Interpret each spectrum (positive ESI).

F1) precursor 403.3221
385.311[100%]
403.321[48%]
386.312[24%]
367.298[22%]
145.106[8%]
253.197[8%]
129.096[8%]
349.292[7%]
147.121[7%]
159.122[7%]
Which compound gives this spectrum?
Ion formula C26H43O3+; adduct and structure open. A better scan would help confirm this. (p = 0.95). RT 4.5 min.
Structure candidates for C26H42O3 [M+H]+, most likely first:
- CC(=O)C12CCCCC1CC1C3CC(C)C4(O)CC(O)CCC4(C)C3CCC12C, p=0.19
- CC(CCCC(C)(C)O)C1CCC2C(C=CC3=CC(O)CC(O)C3)=CCCC21C, p=0.17
- CC(CCCC(C)(C)O)C1CCC2C(=CC=C3CC(O)CCC3=O)CCCC21C, p=0.08
- other, p=0.56
Assigned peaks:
- 349.292: C26H37+
- 367.298: C26H39O+
- 385.311: C26H41O2+
- 403.321: C26H43O3+ precursor

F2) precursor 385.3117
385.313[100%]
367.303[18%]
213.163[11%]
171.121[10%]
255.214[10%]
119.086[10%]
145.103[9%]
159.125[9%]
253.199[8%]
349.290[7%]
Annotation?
Ion formula probably C26H41O2+. A better scan would help confirm this. RT 4.5 min.

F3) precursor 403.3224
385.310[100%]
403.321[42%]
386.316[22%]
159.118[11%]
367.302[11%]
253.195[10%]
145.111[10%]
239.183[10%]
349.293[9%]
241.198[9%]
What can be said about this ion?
Ion C26H43O3+, likely [M+H]+ of C26H42O3; structure open. (p = 0.80). RT 4.5 min.
Assigned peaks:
- 159.118: C12H15+
- 367.302: C26H39O+
- 385.310: C26H41O2+
- 403.321: C26H43O3+ precursor

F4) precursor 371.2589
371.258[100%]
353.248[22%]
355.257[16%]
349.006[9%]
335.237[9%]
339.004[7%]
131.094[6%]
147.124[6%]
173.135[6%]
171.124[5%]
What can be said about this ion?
Ion formula C24H35O3+; adduct and structure open. RT 4.5 min.

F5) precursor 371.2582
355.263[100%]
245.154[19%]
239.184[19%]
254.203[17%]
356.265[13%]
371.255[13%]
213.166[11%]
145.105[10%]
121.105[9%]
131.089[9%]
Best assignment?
Ion formula C24H35O3+; adduct and structure open. A better scan would help confirm this. RT 4.5 min.

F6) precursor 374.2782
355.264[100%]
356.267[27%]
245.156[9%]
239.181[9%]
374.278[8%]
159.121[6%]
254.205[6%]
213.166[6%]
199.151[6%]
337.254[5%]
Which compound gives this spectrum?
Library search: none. Tentative formulas, best first: C22H36N3O2+ (score 0.22, explains 39%). RT 4.5 min.

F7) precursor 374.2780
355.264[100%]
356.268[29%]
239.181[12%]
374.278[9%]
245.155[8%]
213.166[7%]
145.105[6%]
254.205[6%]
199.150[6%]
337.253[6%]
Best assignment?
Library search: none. Tentative formulas, best first: C22H36N3O2+ (score 0.62, explains 52%). Top candidate: [M+H]+ of C22H35N3O2. Assuming C22H36N3O2+: peaks explained: 245.155 C16H21O2+, 239.181 C18H23+. RT 4.6 min.

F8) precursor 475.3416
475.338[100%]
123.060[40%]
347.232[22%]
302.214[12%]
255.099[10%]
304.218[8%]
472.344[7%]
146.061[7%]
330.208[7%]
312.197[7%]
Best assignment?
Ion formula probably C29H47O5+. A better scan would help confirm this. RT 4.6 min.

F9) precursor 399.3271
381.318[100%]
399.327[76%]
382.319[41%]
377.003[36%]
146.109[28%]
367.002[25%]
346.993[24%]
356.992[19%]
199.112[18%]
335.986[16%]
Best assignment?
Ion formula C27H43O2+; adduct and structure open. RT 4.6 min.

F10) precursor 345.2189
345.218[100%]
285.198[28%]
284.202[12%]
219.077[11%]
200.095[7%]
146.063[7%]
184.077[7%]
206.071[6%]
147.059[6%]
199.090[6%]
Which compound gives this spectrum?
Ion C20H29N2O3+, likely [M+H]+ of C20H28N2O3; structure open. A better scan would help confirm this. (p = 0.77). RT 4.7 min.
Assigned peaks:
- 184.077: C12H10NO+
- 219.077: C11H11N2O3+
- 284.202: C19H26NO+
- 285.198: C18H25N2O+
- 345.218: C20H29N2O3+ precursor

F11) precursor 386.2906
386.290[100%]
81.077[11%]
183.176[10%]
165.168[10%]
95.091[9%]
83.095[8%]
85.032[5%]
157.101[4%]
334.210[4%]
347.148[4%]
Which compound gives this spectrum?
Ion formula probably C21H40NO5+. A better scan would help confirm this. RT 4.7 min.

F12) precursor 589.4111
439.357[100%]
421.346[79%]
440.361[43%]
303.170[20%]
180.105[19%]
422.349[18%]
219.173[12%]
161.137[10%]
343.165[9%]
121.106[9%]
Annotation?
Ion formula C35H57O7+; adduct and structure open. A better scan would help confirm this. (p = 0.93). RT 4.8 min.
Assigned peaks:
- 219.173: C15H23O+
- 421.346: C30H45O+
- 439.357: C30H47O2+

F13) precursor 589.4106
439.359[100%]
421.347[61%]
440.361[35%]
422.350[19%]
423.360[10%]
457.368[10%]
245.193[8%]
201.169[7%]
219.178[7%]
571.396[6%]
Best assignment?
Ion formula C35H57O7+; adduct and structure open. A better scan would help confirm this. (p = 0.96). RT 4.8 min.
Assigned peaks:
- 421.347: C30H45O+
- 423.360: C30H47O+
- 439.359: C30H47O2+
- 457.368: C30H49O3+
- 571.396: C35H55O6+

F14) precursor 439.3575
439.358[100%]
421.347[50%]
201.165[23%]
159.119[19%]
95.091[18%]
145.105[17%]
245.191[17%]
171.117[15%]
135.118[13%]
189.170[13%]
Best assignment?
Ion formula C30H47O2+; adduct and structure open. RT 4.8 min.

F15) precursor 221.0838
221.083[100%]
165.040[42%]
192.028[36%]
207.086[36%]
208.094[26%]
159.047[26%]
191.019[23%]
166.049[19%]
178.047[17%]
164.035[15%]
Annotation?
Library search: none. No confident formula. RT 4.9 min.

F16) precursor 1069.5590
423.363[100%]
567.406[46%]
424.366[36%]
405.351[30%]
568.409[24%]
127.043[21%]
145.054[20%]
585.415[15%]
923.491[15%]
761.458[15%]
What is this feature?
Ion formula C54H85O21+; adduct and structure open. A better scan would help confirm this. RT 4.9 min.

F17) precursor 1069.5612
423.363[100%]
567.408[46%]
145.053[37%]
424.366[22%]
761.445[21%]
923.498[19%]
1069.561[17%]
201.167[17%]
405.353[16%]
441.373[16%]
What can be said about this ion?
Likely Soyasaponin bg, CC1=C(O)C(=O)CC(OC2CC(C)(C)CC3C4=CCC5C6(C)CCC(OC7OC(C(=O)O)C(O)C(O)C7OC7OC(CO)C(O)C(O)C7OC7OC(C)C(O)C(O)C7O)C(C)(CO)C6CCC5(C)C4(C)CCC23C)O1 or a close isomer (C54H84O21, [M+H]+). A better scan would help confirm this. (p = 0.79). RT 4.9 min.
Structure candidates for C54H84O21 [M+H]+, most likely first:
- Soyasaponin bg, CC1=C(O)C(=O)CC(OC2CC(C)(C)CC3C4=CCC5C6(C)CCC(OC7OC(C(=O)O)C(O)C(O)C7OC7OC(CO)C(O)C(O)C7OC7OC(C)C(O)C(O)C7O)C(C)(CO)C6CCC5(C)C4(C)CCC23C)O1, p=0.79
- CC1=C(O)C(=O)CC(OC2CC(C)(C)CC3C4=CCC5C6(C)CCC(OC7OC(CO)C(O)C(O)C7OC7OC(CO)C(O)C(O)C7OC7OC(C)C(O)C(O)C7O)C(C)(C)C6CCC5(C)C4(C)CCC23C(=O)O)O1, p=0.03
- other, p=0.18
Assigned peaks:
- 405.353: C30H45+
- 423.363: C30H47O+
- 441.373: C30H49O2+
- 761.445: C42H65O12+
- 923.498: C48H75O17+
- 1069.561: C54H85O21+ precursor

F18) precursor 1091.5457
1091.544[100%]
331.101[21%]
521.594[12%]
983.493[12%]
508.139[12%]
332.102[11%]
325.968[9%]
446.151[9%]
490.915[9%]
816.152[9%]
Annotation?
Likely Soyasaponin bg, CC1=C(O)C(=O)CC(OC2CC(C)(C)CC3C4=CCC5C6(C)CCC(OC7OC(C(=O)O)C(O)C(O)C7OC7OC(CO)C(O)C(O)C7OC7OC(C)C(O)C(O)C7O)C(C)(CO)C6CCC5(C)C4(C)CCC23C)O1 or a close isomer (C54H84O21, [M+Na]+). A better scan would help confirm this. (p = 0.76). RT 4.9 min.
Structure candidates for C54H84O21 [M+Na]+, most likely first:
- Soyasaponin bg, CC1=C(O)C(=O)CC(OC2CC(C)(C)CC3C4=CCC5C6(C)CCC(OC7OC(C(=O)O)C(O)C(O)C7OC7OC(CO)C(O)C(O)C7OC7OC(C)C(O)C(O)C7O)C(C)(CO)C6CCC5(C)C4(C)CCC23C)O1, p=0.76
- other, p=0.24

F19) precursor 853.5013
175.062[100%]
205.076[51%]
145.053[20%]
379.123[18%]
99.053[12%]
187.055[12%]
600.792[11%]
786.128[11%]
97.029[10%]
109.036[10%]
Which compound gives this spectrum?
Ion formula probably C45H73O15+. A better scan would help confirm this. Much of the strong signal is not assigned to this ion. RT 5.0 min.

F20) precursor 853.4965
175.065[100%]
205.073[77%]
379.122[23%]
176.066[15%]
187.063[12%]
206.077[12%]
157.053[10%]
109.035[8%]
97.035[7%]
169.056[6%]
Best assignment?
Ion formula probably C45H73O15+. A better scan would help confirm this. Much of the strong signal is not assigned to this ion. RT 5.0 min.

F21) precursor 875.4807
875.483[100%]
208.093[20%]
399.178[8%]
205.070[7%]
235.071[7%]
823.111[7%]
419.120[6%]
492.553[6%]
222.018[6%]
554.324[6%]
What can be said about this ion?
Ion formula probably C45H72NaO15+. A better scan would help confirm this. RT 5.0 min.

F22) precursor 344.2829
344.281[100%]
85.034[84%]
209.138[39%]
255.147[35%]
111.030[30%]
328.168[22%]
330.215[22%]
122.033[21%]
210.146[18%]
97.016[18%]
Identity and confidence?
Ion formula probably C19H38NO4+. A better scan would help confirm this. RT 5.0 min.

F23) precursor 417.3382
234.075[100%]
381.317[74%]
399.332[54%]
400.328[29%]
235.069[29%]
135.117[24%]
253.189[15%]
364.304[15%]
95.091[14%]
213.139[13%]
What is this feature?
Ion formula probably C27H45O3+. Much of the strong signal is not assigned to this ion. RT 5.0 min.

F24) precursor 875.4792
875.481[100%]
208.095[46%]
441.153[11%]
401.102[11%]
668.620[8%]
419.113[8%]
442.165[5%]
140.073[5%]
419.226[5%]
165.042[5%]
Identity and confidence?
Ion formula probably C45H72NaO15+. A better scan would help confirm this. (p = 0.75). RT 5.0 min.

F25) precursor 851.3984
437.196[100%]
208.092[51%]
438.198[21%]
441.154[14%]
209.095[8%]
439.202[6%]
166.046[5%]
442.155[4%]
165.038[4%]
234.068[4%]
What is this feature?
Ion formula probably C48H60NaO12+. A better scan would help confirm this. (p = 0.77). RT 5.1 min.

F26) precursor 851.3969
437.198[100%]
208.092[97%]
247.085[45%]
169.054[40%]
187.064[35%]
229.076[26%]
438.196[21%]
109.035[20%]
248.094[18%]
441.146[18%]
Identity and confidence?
Ion formula probably C48H60NaO12+. A better scan would help confirm this. RT 5.1 min.

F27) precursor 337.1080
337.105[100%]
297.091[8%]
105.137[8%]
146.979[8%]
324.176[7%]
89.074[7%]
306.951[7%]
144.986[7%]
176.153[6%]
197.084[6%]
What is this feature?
Ion formula C20H17O5+; adduct and structure open. A better scan would help confirm this. RT 5.1 min.

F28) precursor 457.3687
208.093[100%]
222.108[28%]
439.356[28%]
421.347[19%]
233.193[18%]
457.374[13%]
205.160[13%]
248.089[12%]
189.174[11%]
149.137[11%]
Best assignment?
Ion formula C30H49O3+; adduct and structure open. A better scan would help confirm this. Much of the strong signal is not assigned to this ion. RT 5.2 min.

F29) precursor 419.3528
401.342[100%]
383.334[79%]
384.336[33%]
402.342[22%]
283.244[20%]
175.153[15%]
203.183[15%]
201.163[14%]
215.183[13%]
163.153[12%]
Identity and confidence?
Ion formula C27H47O3+; adduct and structure open. RT 5.2 min.

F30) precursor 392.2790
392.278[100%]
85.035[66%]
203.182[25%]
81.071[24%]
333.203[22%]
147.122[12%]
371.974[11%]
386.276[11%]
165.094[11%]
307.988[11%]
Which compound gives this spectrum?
Ion formula probably C23H38NO4+. A better scan would help confirm this. RT 5.2 min.

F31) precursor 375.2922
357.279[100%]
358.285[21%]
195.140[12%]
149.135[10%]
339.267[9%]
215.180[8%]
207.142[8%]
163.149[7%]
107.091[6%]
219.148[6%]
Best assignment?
Ion formula probably C24H39O3+. Class: Steroids and steroid derivatives. (p = 0.86). RT 5.2 min.
Assigned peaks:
- 163.149: C12H19+
- 195.140: C12H19O2+
- 215.180: C16H23+
- 339.267: C24H35O+
- 357.279: C24H37O2+

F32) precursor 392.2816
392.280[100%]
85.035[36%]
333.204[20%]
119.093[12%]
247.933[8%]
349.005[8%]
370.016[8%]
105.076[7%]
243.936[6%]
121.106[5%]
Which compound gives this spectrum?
Ion formula probably C23H38NO4+. A better scan would help confirm this. RT 5.3 min.

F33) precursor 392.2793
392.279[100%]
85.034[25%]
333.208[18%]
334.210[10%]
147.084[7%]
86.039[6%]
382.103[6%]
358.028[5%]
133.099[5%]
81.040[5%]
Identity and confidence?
Ion formula probably C23H38NO4+. A better scan would help confirm this. RT 5.3 min.

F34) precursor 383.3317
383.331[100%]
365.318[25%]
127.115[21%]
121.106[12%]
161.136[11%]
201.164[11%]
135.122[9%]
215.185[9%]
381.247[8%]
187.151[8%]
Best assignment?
Ion formula C27H43O+; adduct and structure open. RT 5.3 min.

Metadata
Sample origin: Homo sapiens
Instrument: impact
Study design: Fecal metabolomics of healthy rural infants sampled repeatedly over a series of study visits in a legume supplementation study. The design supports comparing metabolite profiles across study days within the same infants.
Material: feces
Extract: ethanol-water (9:1)
Clinical group: healthy
Method: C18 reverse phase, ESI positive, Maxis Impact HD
Time: day 24
Dataset: Malawi Legume Study
